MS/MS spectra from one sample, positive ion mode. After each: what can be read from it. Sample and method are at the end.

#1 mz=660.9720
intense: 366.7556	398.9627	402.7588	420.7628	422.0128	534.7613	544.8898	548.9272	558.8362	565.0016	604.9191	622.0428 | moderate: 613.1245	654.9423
Likely inorganic or metal-containing ion. (p = 0.65). Retention time: 98 s.

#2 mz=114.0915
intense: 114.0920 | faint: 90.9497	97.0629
Ion formula C6H12NO+; adduct and structure open. This scan alone may not settle the call. Retention time: 109 s.

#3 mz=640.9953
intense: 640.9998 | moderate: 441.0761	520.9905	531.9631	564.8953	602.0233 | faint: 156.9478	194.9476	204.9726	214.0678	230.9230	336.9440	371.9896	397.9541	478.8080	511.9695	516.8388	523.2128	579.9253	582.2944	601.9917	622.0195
Likely inorganic or metal-containing ion. (p = 0.65). Retention time: 119 s.

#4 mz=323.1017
intense: 277.0965 [C17H13N2O2+ (CH2O2 lost)] | moderate: 207.0543 [C13H7N2O+ (C5H8O3 lost)]	251.0756 | faint: 145.0155	151.0957	163.0177	182.0140	189.0447	203.0604	221.0665 [C11H11NO4+•]	232.0451	233.0708 [C15H9N2O+ (C3H6O3 lost)]	234.0595	267.9092	279.1008	283.1485	291.0249	295.1136	314.9010	317.8970	321.0579	321.2160
Tentative composition C18H15N2O4+. (p = 0.57). Retention time: 126 s.

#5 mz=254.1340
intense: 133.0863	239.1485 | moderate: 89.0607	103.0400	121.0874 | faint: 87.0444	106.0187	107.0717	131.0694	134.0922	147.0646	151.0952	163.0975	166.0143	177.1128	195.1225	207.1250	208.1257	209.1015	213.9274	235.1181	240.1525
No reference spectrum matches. Formula: undetermined. Fragments with one fitting formula: 87.0444 C4H7O2+. Retention time: 126 s.

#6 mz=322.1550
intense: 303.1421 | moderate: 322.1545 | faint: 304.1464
Tentative composition C19H20N3O2+. This scan alone may not settle the call. Retention time: 132 s.

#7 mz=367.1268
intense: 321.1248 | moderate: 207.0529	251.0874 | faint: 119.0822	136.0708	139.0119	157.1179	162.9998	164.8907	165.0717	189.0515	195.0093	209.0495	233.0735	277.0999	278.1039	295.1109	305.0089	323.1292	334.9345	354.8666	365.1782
Tentative composition C20H19N2O5+. This scan alone may not settle the call. Retention time: 138 s.

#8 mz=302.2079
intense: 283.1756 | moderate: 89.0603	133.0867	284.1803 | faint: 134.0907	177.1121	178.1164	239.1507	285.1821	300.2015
Reads as magnesium adduct ion (MgC16H31O2Na+). (p = 0.53). Retention time: 138 s.

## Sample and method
Sample origin: Homo sapiens
Acquired on: maXis impact HD
Preparation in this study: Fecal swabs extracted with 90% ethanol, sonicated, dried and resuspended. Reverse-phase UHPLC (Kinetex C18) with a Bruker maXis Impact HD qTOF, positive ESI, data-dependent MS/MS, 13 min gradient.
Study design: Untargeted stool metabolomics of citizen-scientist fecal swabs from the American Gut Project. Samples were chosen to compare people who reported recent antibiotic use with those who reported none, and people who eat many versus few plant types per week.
Extract: 90% ethanol-water
Method: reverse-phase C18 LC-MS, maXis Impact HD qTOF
Material: stool (fecal swab)
Dataset: American Gut Phase 1 - Metabolomics
